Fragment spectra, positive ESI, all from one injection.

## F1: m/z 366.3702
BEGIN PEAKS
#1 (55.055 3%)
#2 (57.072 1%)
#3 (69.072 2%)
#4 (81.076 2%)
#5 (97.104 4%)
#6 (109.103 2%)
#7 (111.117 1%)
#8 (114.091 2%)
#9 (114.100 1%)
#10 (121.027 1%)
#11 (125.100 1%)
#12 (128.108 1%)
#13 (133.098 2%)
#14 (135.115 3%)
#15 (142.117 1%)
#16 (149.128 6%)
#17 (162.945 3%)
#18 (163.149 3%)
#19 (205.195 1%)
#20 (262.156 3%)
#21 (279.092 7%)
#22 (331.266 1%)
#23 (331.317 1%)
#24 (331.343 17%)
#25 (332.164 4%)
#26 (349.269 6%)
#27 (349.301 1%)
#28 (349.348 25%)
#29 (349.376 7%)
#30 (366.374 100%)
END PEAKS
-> Best ion formula, uncertain: C24H48NO+. RT = 5.5 min

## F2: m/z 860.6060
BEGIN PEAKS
#1 (184.075 2%)
#2 (262.254 15%) = C18H32N+
#3 (280.265 2%)
#4 (488.484 2%)
#5 (500.481 8%)
#6 (518.493 59%) = C34H64NO2+
#7 (536.505 10%) = C34H66NO3+
#8 (680.549 3%) = C40H74NO7+
#9 (798.480 2%)
#10 (800.532 6%)
#11 (802.578 13%) = C44H82O12+•
#12 (842.599 66%) = C46H84NO12+ (H2O lost)
#13 (860.607 100%) = C46H86NO13+ (precursor)
END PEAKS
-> Tentatively the lipid Hex2Cer 34:2;O2 (C46H85NO13, [M+H]+). Confidence 0.82. RT = 5.4 min

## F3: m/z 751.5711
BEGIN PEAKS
#1 (568.507 21%)
#2 (692.499 33%) = C38H72NNaO6P+ (C3H9N lost)
#3 (749.167 1%)
#4 (751.570 100%) = C41H81N2NaO6P+ (precursor)
END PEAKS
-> C41H81N2NaO6P+; most likely C41H81N2O6P as [M+Na]+. No structure assigned. Confidence 0.96. RT = 6.1 min

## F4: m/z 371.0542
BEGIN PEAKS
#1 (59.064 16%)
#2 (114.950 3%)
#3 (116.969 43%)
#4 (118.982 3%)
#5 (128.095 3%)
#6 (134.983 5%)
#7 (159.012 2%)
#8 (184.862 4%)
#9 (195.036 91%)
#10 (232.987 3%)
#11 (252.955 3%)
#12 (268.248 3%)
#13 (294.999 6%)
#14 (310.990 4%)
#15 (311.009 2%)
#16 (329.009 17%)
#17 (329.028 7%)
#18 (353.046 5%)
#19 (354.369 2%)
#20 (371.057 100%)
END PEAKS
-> Likely metal adduct ion. Confidence 0.78. RT = 5.5 min

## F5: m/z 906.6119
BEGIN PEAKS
#1 (184.074 3%)
#2 (629.549 100%) = C41H73O4+
#3 (806.565 5%)
#4 (807.572 32%)
#5 (862.522 2%)
#6 (889.579 13%) = C47H86O13P+ (NH3 lost)
END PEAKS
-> C47H89NO13P+; most likely C47H85O13P as [M+NH4]+. No structure assigned. Confidence 0.79. RT = 6.2 min

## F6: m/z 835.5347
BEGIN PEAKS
#1 (184.075 13%)
#2 (195.039 5%)
#3 (371.046 4%)
#4 (371.072 3%)
#5 (389.055 2%)
#6 (390.065 3%)
#7 (492.486 2%)
#8 (575.502 100%) = C37H67O4+
#9 (650.513 5%)
#10 (650.562 3%)
#11 (702.559 4%)
#12 (723.524 7%)
#13 (739.521 4%)
#14 (775.482 52%) = C40H72O12P+ (C3H8O lost)
#15 (776.548 4%)
#16 (776.613 2%)
#17 (777.516 14%)
#18 (777.573 23%)
#19 (777.599 3%)
#20 (777.626 3%)
#21 (799.529 6%)
#22 (804.509 3%)
#23 (816.571 2%)
#24 (817.570 2%)
#25 (817.595 2%)
#26 (835.530 30%) = C43H80O13P+ (precursor)
END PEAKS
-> C43H80O13P+; most likely C43H79O13P as [M+H]+. No structure assigned. Confidence 0.88. RT = 5.3 min

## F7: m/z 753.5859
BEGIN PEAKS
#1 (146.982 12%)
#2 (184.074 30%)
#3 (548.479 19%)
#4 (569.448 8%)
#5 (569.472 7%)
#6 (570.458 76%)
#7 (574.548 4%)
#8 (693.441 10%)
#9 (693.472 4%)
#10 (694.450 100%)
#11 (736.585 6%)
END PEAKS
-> Best ion formula, uncertain: C43H82N2O6P+. RT = 5.7 min

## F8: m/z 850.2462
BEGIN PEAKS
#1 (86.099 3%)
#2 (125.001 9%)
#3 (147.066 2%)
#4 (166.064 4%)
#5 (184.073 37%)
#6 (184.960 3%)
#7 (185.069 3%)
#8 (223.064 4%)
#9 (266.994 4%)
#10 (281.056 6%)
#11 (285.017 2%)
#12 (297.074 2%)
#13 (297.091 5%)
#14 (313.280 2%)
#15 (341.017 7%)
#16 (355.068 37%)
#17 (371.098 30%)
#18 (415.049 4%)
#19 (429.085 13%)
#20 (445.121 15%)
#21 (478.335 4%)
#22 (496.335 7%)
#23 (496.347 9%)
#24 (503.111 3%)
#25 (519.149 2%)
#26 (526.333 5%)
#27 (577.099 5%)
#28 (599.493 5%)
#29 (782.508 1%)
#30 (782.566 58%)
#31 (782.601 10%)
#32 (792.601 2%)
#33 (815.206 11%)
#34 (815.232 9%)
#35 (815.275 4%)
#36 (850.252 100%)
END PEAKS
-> Likely siloxane background ion. A better scan would help confirm this. Confidence 0.93. RT = 6.3 min

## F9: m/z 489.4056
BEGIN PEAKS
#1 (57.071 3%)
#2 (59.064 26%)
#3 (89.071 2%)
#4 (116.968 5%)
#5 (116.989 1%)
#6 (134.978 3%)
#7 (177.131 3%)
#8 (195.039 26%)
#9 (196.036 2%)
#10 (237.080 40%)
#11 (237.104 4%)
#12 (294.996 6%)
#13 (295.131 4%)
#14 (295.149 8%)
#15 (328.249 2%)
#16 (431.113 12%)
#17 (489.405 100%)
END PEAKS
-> Small ions: 89.071 C3H9N2O+, 57.071 C4H9+. No confident formula. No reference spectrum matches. RT = 5.3 min

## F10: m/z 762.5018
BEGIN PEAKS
#1 (125.002 3%)
#2 (184.074 52%) = C5H15NO4P+
#3 (335.252 4%)
#4 (621.489 100%) = C41H65O4+
#5 (704.500 3%)
#6 (704.529 14%)
END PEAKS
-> Best ion formula, uncertain: C43H73NO8P+. A better scan would help confirm this. Confidence 0.66. RT = 5.7 min

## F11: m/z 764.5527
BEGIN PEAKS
#1 (184.074 22%) = C5H15NO4P+
#2 (623.498 15%)
#3 (706.536 100%) = C42H75O6P+•
#4 (756.554 10%)
#5 (764.562 42%) = C44H79NO7P+ (precursor)
END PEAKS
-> Probably PC O-36:6, C44H78NO7P, as [M+H]+. Confidence 0.80. RT = 6.0 min

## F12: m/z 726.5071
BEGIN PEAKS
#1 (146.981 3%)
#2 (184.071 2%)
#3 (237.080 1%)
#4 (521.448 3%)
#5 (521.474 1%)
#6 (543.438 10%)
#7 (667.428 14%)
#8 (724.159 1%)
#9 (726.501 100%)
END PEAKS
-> Composition C38H74NNaO8P+; not identified further. RT = 5.5 min

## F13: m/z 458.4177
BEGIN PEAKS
#1 (98.100 1%)
#2 (116.110 1%)
#3 (156.139 3%) = C9H18NO+
#4 (174.149 11%) = C9H20NO2+
#5 (325.310 15%) = C21H41O2+
#6 (423.377 1%)
#7 (440.414 1%) = C27H54NO3+ (H2O lost)
#8 (458.422 100%) = C27H56NO4+ (precursor)
END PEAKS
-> C27H56NO4+; most likely C27H55NO4 as [M+H]+. No structure assigned. A better scan would help confirm this. Confidence 0.83. RT = 5.3 min

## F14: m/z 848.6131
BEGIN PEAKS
#1 (184.074 13%) = C5H15NO4P+
#2 (219.176 1%) = C15H23O+
#3 (553.343 1%)
#4 (568.324 1%)
#5 (771.507 1%)
#6 (771.534 1%)
#7 (789.463 2%)
#8 (789.492 2%)
#9 (790.578 17%) = C46H81NO7P+ (C3H6O lost)
#10 (799.506 2%)
#11 (806.593 1%)
#12 (848.616 100%) = C49H87NO8P+ (precursor)
END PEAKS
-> Best ion formula, uncertain: C49H87NO8P+. A better scan would help confirm this. Confidence 0.85. RT = 6.5 min

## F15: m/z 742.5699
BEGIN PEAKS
#1 (184.075 18%) = C5H15NO4P+
#2 (313.275 5%) = C19H37O3+
#3 (314.278 7%)
#4 (315.281 3%)
#5 (599.501 11%) = C39H67O4+
#6 (600.506 17%)
#7 (601.511 100%)
END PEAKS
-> Probably PC O-34:3, C42H80NO7P, as [M+H]+. A better scan would help confirm this. Confidence 0.78. RT = 6.4 min

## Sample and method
Species: Homo sapiens
Study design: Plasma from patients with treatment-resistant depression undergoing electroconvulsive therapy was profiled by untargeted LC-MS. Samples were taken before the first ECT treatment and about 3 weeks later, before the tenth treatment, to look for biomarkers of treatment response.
Sample: time: about 3 weeks, before tenth ECT; clinical group: treatment-resistant depression; material: blood plasma; method: QTOF positive mode; treatment: electroconvulsive therapy
Data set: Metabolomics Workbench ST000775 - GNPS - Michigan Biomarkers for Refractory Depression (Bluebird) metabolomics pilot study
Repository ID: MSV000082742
